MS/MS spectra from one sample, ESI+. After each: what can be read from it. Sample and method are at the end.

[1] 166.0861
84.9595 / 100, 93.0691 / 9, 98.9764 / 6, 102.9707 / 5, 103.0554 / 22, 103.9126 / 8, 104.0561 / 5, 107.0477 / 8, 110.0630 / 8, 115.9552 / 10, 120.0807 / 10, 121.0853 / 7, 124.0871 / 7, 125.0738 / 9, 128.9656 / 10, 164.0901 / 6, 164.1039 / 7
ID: The ion is C9H12NO2+. Some main peaks are unassigned, so the spectrum may be mixed. tR 5.3 min.

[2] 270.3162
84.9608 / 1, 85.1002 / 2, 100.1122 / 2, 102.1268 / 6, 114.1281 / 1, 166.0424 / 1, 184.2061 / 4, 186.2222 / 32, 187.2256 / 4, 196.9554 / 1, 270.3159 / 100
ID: The ion is C18H40N+. This scan alone may not settle the call. (p = 0.97). tR 5.4 min.
Peaks:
  100.1122: C6H14N+
  184.2061: C12H26N+ (loss of C6H14)
  186.2222: C12H28N+ (loss of C6H12)
  270.3159: C18H40N+ precursor

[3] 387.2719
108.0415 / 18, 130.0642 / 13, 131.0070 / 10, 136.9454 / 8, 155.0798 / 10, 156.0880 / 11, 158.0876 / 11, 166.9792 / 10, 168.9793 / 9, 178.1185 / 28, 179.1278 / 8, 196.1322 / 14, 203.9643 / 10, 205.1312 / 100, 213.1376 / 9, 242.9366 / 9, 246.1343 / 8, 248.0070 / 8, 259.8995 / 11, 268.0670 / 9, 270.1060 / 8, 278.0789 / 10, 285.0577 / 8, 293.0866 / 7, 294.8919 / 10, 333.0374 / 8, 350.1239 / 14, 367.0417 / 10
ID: Tentative composition C20H36N4NaO2+. This scan alone may not settle the call. (p = 0.73). tR 3.4 min.
Peaks:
  108.0415: C4H7NNaO+
  155.0798: C5H12N2NaO2+
  205.1312: C10H18N2NaO+
  213.1376: C12H18N2Na+

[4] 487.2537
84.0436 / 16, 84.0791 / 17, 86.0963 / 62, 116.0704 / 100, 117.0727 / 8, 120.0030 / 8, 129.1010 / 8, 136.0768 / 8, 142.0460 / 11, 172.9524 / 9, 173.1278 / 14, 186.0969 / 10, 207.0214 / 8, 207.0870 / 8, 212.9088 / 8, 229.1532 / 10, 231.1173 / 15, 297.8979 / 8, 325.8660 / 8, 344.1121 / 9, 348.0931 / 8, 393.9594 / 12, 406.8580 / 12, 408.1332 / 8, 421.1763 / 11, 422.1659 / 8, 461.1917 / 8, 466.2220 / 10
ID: Tentative composition C25H35N4O6+. (p = 0.51). tR 3.2 min.
Peaks:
  84.0436: C4H6NO+
  86.0963: C5H12N+
  116.0704: C5H10NO2+
  136.0768: C8H10NO+
  173.1278: C8H17N2O2+
  231.1173: C18H15+
  344.1121: C18H18NO6+

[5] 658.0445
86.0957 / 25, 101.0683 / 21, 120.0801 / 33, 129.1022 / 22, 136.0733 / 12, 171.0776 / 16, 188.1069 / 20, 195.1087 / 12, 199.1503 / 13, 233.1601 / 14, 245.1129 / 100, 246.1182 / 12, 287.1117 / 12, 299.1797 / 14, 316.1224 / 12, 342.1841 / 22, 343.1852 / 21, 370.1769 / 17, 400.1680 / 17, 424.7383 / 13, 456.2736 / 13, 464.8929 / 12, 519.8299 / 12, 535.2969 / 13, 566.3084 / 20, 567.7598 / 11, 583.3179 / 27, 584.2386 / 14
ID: Low-mass fragments fit 120.0801 C8H10N+, 86.0957 C5H12N+. Commonly read as 120.0801 (phenylalanine immonium), 86.0957 (leucine or isoleucine immonium), though other structures fit. tR 3.6 min.

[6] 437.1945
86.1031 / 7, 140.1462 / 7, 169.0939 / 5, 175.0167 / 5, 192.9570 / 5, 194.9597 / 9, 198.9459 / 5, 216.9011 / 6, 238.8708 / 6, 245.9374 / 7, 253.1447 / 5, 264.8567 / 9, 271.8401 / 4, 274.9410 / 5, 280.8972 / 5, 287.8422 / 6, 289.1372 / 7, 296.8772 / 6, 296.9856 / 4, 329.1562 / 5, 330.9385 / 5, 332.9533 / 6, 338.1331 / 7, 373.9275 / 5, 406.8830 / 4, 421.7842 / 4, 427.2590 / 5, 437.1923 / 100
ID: Tentative composition C24H30NaO6+. This scan alone may not settle the call. tR 5.5 min.

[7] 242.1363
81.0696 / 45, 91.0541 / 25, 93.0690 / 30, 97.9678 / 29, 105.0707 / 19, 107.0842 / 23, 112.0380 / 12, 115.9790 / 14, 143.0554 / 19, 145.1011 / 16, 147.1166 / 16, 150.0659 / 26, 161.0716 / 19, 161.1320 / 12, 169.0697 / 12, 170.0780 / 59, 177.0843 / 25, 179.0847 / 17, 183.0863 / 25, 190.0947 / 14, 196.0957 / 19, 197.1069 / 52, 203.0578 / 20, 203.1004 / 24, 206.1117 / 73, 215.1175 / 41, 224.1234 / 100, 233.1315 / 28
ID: Not annotated. tR 4.9 min.

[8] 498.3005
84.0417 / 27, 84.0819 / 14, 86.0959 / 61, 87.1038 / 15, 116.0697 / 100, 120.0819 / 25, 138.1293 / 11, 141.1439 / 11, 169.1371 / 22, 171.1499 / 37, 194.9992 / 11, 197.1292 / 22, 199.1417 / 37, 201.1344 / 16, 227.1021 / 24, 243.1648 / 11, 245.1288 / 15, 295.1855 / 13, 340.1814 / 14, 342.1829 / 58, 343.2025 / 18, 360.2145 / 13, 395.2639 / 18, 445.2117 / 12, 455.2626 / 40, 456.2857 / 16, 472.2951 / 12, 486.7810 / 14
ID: Low-mass fragments fit 171.1499 C9H19N2O+, 86.0959 C5H12N+. Commonly read as 86.0959 (leucine or isoleucine immonium), though other structures fit. tR 3.2 min.

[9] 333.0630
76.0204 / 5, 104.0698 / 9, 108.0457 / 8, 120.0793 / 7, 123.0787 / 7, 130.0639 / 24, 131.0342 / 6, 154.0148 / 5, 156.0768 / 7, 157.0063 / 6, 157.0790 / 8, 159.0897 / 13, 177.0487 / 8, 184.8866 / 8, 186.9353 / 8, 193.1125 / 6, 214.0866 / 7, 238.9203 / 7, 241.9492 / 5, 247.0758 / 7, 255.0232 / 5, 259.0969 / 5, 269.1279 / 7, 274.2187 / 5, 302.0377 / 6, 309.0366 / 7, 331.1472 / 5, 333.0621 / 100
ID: Tentative composition C12H14N4NaO4S+. This ion alone may not settle the call. tR 3.4 min.

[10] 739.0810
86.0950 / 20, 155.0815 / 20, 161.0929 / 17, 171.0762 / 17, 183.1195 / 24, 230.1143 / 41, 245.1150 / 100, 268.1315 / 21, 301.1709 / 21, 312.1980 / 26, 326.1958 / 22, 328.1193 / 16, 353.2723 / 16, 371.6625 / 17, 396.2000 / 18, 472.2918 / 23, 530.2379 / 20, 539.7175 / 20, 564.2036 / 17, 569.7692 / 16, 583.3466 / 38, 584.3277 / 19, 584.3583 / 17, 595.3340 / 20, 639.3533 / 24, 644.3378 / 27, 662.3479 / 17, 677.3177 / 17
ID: Low-mass fragments fit 171.0762 C7H11N2O3+. tR 3.5 min.

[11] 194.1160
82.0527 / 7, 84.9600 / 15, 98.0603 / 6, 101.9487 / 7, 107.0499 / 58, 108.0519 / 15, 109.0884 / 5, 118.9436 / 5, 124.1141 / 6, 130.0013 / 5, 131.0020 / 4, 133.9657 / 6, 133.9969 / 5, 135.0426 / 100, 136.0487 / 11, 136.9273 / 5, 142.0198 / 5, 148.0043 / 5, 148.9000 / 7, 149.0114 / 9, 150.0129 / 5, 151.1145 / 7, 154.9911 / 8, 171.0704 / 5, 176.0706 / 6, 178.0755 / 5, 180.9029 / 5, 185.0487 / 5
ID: Neutral losses: C3H9N to 135.0426. Low-mass fragments fit 98.0603 C5H8NO+. tR 4.1 min.

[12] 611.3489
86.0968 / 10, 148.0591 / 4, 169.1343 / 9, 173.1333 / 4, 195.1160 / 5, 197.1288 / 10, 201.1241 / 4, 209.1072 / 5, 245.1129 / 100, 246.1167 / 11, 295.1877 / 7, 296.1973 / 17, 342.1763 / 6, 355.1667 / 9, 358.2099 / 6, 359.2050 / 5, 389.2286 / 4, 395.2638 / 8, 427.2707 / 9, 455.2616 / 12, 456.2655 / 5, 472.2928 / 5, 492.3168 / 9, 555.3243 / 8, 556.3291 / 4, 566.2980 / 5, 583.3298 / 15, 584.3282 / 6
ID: Low-mass fragments fit 169.1343 C9H17N2O+, 86.0968 C5H12N+. tR 3.2 min.

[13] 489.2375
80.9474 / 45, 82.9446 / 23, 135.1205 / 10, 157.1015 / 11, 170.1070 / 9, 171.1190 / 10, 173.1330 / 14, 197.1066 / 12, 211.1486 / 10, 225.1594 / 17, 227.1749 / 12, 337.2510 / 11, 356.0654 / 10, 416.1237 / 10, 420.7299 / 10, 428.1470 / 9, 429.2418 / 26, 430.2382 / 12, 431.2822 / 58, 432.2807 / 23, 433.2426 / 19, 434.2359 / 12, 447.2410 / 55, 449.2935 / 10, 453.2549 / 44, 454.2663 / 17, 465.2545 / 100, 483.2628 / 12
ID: Low-mass fragments fit 173.1330 C13H17+, 157.1015 C12H13+. tR 4.9 min.

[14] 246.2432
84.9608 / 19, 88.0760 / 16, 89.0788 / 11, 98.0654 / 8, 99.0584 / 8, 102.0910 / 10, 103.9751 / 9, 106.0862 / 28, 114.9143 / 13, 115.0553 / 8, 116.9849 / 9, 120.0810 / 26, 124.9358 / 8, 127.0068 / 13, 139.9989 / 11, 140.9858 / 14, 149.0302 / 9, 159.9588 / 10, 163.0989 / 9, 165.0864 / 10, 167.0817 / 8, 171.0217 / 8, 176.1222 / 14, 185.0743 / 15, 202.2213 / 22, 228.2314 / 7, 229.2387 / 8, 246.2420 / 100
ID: Tentative composition C14H32NO2+. tR 3.6 min.

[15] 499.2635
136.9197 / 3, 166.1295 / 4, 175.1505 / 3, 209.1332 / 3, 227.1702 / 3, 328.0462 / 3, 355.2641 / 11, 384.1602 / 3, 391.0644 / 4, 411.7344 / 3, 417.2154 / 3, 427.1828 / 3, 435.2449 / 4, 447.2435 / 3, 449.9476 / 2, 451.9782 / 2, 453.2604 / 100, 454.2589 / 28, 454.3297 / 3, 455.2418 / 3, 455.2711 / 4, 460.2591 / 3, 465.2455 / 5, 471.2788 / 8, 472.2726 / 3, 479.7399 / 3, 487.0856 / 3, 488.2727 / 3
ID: Tentative composition C27H40NaO7+. This scan alone may not settle the call. (p = 0.76). tR 4.9 min.
Peaks:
  355.2641: C24H35O2+
  453.2604: C26H38NaO5+ (loss of CH2O2)

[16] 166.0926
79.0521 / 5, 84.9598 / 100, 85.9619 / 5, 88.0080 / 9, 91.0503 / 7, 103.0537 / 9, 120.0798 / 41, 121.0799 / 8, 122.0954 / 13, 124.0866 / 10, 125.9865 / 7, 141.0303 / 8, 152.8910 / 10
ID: No confident match or formula. tR 4.4 min.

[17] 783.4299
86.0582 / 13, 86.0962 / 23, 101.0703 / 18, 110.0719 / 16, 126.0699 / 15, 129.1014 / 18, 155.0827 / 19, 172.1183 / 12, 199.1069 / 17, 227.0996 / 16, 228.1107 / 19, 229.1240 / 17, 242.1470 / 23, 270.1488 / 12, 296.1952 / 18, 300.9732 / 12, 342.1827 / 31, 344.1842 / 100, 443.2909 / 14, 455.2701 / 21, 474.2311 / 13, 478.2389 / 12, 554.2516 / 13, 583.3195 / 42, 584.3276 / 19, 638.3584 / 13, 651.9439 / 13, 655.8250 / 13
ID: Low-mass fragments fit 101.0703 C4H9N2O+, 86.0962 C5H12N+. Commonly read as 86.0962 (leucine or isoleucine immonium), though other structures fit. tR 3.8 min.

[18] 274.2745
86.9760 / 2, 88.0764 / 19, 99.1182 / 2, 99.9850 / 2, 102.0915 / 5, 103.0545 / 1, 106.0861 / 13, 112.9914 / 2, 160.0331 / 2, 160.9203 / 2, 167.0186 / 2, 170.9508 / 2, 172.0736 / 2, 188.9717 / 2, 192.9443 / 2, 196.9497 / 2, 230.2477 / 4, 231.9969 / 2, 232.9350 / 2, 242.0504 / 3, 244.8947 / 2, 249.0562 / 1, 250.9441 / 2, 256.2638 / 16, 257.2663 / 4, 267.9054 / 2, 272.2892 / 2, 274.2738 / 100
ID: Ion C16H36NO2+, likely [M+H]+ of C16H35NO2; structure open. (p = 0.90). tR 4.4 min.
Peaks:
  88.0764: C4H10NO+
  102.0915: C5H12NO+
  106.0861: C4H12NO2+
  230.2477: C14H32NO+ (loss of C2H4O)
  256.2638: C16H34NO+ (loss of H2O)
  274.2738: C16H36NO2+ precursor
Chance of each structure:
  Lauryldiethanolamine, CCCCCCCCCCCCN(CCO)CCO as [M+H]+ (0.36)
  Palmitic acid, CCCCCCCCCCCCCCCC(=O)O as [M+NH4]+ (0.26)
  something else (0.38)

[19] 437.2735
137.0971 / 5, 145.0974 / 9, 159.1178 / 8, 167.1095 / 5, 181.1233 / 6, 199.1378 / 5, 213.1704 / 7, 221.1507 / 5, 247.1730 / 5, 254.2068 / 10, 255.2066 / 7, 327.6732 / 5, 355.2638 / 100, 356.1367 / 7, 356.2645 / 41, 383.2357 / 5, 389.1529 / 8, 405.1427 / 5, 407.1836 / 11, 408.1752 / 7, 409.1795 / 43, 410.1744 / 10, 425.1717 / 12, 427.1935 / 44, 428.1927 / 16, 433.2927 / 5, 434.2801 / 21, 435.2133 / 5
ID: Tentative composition C25H41O4S+. This scan alone may not settle the call. Some main peaks are unassigned, so the spectrum may be mixed. tR 4.9 min.

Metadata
Species: Parabacteroides
Mass spectrometer: maXis
Sample: material: bacterial culture; extract: methanol; method: polar C18 reverse phase, positive ESI, maXis Q-ToF; strain: Parabacteroides sp. D13; medium: reinforced clostridial medium with bile salts; time: 72 h anaerobic incubation
Project: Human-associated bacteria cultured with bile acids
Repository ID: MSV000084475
